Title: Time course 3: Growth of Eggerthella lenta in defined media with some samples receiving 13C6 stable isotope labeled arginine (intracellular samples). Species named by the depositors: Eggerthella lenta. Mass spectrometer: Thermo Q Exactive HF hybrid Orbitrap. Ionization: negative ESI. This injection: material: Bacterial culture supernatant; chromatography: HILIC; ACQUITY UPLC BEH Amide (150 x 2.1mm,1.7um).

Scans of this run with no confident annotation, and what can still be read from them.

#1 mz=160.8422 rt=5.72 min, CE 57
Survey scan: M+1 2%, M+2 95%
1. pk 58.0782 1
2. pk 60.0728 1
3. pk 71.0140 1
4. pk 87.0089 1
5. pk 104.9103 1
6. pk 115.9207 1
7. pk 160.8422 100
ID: Likely inorganic or metal-containing ion. A better scan would help confirm this. (p = 0.78)

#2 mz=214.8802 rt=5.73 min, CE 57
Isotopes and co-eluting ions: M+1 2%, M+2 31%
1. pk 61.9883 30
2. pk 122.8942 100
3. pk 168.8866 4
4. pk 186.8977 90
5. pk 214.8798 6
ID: Likely inorganic or metal-containing ion. (p = 0.80)

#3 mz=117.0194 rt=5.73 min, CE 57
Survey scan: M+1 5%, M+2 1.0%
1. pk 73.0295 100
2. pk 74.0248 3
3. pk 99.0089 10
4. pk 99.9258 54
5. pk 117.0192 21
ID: [M-H]- of C4H6O4, probably Succinic acid, O=C(O)CCC(=O)O. (p = 0.75).
Ranked candidates for C4H6O4 [M-H]-: 0.75 Succinic acid, O=C(O)CCC(=O)O; 0.25 not listed
Peaks: m/z 117.0192 C4H5O4- (precursor); m/z 99.0089 C4H3O3- loss of H2O; m/z 73.0295 C3H5O2- loss of CO2

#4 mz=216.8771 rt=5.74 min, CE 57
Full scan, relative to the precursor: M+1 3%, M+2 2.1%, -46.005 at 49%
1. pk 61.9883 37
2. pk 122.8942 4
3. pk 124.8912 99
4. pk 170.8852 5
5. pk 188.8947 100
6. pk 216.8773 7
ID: Likely inorganic or metal-containing ion. (p = 0.80)

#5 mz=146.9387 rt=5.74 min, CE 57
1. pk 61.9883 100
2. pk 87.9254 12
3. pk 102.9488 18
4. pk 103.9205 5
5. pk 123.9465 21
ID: Likely inorganic or metal-containing ion. (p = 0.80) The spectrum may be mixed.

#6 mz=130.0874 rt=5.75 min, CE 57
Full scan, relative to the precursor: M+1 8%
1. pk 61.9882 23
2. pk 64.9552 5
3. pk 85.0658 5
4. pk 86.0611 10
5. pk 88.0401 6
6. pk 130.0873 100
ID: Composition C6H12NO2-; not identified further.

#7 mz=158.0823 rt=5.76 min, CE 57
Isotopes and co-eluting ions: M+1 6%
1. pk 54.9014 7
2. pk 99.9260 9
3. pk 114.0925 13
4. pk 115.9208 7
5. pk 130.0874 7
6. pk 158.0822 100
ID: Likely formula C7H13NO3 ([M-H]-, ion C7H12NO3-).

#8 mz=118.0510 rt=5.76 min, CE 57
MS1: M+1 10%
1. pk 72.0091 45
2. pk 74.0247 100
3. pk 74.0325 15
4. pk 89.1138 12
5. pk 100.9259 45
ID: [M-H]- of C4H9NO3, probably threonine, CC(O)C(N)C(=O)O. (p = 0.89).
Ranked candidates for C4H9NO3 [M-H]-: 0.89 threonine, CC(O)C(N)C(=O)O; 0.04 2,3-dihydroxybutanamide, CC(O)C(O)C(N)=O; 0.07 not listed
Peaks: m/z 74.0247 C2H4NO2- glycinate; m/z 72.0091 C2H2NO2- loss of C2H6O

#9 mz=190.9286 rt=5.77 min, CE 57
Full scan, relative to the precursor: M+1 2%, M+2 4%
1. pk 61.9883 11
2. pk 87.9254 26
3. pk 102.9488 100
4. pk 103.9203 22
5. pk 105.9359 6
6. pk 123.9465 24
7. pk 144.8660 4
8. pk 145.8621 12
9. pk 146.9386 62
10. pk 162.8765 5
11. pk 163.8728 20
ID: Likely inorganic or metal-containing ion. (p = 0.80)

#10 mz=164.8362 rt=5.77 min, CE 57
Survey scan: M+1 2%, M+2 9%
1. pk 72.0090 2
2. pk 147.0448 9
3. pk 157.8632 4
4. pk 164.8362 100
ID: Likely inorganic or metal-containing ion. A better scan would help confirm this. (p = 0.78)

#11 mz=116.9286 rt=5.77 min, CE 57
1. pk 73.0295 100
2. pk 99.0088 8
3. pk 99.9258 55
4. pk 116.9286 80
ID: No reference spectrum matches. Formula: undetermined. The spectrum may be mixed.

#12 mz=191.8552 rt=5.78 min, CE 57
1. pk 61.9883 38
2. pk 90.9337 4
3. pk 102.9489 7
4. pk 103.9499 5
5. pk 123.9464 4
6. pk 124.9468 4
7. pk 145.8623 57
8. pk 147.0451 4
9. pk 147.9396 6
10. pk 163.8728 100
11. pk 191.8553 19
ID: Likely inorganic or metal-containing ion. (p = 0.80)

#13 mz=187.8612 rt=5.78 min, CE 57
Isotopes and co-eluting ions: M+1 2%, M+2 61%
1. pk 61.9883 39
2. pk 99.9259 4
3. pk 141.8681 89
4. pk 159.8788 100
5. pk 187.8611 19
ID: Likely inorganic or metal-containing ion. (p = 0.80)

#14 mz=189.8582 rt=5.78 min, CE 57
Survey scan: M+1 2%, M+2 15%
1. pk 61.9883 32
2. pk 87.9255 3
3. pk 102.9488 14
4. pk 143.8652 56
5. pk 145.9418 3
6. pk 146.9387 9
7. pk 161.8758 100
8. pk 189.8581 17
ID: Likely inorganic or metal-containing ion. (p = 0.80)

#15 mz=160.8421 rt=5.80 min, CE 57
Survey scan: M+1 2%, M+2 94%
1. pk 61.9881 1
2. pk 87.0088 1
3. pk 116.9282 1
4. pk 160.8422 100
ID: Likely inorganic or metal-containing ion. A better scan would help confirm this. (p = 0.78)
